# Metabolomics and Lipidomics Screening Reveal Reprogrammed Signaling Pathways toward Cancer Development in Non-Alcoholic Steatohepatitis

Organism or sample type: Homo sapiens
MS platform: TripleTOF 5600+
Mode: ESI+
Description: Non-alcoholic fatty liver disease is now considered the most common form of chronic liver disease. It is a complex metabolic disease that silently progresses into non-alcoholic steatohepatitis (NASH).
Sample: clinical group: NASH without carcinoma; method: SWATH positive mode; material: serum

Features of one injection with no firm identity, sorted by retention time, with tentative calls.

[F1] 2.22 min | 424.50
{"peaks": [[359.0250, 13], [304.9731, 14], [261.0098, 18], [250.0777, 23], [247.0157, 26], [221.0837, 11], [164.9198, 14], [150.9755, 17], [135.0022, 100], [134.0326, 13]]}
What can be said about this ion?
Likely siloxane background ion. This scan alone may not settle the call.

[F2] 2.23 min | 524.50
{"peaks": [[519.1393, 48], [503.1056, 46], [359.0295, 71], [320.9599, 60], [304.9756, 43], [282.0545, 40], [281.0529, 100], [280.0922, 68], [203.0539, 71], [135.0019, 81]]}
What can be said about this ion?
Likely siloxane background ion. This scan alone may not settle the call.

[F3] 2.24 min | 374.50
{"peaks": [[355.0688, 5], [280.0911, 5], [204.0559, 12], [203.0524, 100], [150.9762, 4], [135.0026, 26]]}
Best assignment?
Likely siloxane background ion. This scan alone may not settle the call.

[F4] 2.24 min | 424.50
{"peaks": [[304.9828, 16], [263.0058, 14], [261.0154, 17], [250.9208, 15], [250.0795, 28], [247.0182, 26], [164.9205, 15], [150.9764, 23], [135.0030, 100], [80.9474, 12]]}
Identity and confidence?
Likely siloxane background ion. This scan alone may not settle the call.

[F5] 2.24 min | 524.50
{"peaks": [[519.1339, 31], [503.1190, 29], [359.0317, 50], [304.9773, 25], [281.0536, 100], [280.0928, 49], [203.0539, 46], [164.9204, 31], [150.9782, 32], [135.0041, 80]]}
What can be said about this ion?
Likely siloxane background ion. This scan alone may not settle the call.

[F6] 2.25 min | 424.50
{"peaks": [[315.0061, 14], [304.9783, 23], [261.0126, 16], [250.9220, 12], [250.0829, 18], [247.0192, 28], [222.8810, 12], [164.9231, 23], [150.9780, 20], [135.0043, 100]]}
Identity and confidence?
Likely siloxane background ion. This scan alone may not settle the call.

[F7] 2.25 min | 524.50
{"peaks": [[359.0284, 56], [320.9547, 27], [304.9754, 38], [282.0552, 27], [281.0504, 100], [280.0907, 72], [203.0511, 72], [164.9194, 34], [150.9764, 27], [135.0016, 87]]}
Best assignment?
Likely siloxane background ion. This scan alone may not settle the call.

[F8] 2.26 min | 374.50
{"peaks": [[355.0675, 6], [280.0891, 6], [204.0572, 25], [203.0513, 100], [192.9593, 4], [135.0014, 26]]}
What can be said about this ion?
Likely siloxane background ion. This scan alone may not settle the call.

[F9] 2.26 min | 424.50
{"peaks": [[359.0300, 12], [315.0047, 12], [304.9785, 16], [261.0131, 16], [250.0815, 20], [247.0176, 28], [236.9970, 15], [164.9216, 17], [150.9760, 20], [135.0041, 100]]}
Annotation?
Likely siloxane background ion. This scan alone may not settle the call.

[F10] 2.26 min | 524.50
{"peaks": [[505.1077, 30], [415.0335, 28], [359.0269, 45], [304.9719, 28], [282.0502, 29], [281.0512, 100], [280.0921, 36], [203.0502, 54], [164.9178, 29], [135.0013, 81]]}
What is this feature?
Likely siloxane background ion. This scan alone may not settle the call.

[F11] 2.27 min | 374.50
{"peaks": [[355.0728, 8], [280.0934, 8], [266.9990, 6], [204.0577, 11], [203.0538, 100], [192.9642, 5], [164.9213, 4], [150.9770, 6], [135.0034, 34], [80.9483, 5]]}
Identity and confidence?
Likely siloxane background ion. This scan alone may not settle the call.

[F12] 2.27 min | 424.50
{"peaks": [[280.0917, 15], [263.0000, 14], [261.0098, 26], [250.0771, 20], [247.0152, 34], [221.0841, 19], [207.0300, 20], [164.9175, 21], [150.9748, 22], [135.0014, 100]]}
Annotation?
Likely siloxane background ion. This scan alone may not settle the call.

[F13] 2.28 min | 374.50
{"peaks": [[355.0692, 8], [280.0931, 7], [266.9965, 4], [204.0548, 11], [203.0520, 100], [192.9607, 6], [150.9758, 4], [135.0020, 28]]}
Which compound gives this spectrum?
Likely siloxane background ion. This scan alone may not settle the call.

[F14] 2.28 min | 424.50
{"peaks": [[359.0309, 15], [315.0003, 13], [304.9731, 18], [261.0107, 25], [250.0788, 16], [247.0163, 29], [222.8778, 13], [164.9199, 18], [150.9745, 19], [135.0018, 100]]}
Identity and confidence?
Likely siloxane background ion. This scan alone may not settle the call.

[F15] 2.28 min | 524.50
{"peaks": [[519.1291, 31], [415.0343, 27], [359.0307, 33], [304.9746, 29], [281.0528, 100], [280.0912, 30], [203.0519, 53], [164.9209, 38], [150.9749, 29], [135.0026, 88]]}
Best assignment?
Likely siloxane background ion. This scan alone may not settle the call.

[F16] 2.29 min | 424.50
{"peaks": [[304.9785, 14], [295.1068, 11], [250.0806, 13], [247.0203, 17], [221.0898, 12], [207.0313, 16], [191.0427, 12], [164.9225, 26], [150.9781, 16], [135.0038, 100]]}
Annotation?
Likely siloxane background ion. This scan alone may not settle the call.

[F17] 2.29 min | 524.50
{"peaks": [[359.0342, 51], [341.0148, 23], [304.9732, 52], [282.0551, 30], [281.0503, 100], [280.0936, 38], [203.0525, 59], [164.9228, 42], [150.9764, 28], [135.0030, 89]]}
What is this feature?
Likely siloxane background ion. This scan alone may not settle the call.

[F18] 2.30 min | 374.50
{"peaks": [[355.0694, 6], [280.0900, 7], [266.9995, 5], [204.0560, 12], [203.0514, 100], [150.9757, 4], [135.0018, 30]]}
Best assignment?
Likely siloxane background ion. This scan alone may not settle the call.

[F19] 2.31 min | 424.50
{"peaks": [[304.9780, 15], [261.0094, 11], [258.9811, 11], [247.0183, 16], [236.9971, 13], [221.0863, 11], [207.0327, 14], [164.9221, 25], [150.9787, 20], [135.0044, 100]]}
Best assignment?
Likely siloxane background ion. This scan alone may not settle the call.

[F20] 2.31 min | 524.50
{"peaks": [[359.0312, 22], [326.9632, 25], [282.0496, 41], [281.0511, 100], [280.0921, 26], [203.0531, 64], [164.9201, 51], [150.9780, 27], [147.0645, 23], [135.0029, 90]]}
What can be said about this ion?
Likely siloxane background ion. This scan alone may not settle the call.

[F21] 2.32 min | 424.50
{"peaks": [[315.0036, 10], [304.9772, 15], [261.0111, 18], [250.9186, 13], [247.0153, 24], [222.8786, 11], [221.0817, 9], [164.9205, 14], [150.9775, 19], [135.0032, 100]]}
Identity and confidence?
Likely siloxane background ion. This scan alone may not settle the call.

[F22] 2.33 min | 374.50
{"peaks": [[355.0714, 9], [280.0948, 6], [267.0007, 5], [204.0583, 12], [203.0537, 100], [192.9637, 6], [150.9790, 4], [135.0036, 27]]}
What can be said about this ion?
Likely siloxane background ion. This scan alone may not settle the call.

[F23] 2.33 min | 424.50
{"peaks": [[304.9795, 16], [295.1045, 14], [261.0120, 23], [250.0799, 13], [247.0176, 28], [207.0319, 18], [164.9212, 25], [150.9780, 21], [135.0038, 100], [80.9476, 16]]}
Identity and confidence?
Likely siloxane background ion. This scan alone may not settle the call.

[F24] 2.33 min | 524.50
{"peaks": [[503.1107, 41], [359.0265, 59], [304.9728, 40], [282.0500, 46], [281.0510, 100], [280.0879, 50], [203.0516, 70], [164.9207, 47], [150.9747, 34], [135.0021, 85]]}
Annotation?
Likely siloxane background ion. This scan alone may not settle the call.

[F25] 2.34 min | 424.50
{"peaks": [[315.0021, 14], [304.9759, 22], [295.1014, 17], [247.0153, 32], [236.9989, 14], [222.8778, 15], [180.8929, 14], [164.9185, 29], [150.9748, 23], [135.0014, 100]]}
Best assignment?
Likely siloxane background ion. This scan alone may not settle the call.

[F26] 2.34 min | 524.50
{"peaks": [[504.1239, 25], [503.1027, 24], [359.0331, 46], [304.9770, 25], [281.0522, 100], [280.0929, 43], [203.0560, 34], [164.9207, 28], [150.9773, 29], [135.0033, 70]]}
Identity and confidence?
Likely siloxane background ion. This scan alone may not settle the call.

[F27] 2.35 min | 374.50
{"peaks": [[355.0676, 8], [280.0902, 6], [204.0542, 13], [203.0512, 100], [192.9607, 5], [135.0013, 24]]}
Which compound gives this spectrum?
Likely siloxane background ion. This scan alone may not settle the call.

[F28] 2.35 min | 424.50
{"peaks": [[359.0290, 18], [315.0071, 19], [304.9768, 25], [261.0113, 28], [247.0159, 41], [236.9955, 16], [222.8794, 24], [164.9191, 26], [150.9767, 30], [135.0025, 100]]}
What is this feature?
Likely siloxane background ion. This scan alone may not settle the call.

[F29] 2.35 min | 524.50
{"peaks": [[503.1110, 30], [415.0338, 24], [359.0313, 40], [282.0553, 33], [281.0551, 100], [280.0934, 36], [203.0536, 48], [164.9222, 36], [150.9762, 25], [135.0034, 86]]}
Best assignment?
Likely siloxane background ion. This scan alone may not settle the call.

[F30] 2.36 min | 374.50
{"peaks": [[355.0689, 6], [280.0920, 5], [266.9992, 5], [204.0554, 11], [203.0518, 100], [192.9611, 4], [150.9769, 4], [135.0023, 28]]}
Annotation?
Likely siloxane background ion. This scan alone may not settle the call.

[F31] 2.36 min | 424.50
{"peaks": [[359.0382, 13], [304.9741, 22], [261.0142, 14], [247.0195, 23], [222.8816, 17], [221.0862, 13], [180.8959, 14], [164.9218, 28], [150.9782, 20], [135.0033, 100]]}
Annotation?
Likely siloxane background ion. This scan alone may not settle the call.

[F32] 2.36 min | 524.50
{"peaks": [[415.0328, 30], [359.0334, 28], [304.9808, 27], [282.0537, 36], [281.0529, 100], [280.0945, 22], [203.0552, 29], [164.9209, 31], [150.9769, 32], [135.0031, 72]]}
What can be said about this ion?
Likely siloxane background ion. This scan alone may not settle the call.

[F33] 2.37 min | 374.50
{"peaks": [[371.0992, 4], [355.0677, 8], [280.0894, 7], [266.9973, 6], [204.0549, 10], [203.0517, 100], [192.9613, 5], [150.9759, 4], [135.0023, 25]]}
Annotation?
Likely siloxane background ion. This scan alone may not settle the call.

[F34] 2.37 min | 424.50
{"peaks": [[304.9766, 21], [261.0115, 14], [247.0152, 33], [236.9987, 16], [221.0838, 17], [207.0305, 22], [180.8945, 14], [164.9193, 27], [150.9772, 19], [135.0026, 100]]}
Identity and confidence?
Likely siloxane background ion. This scan alone may not settle the call.
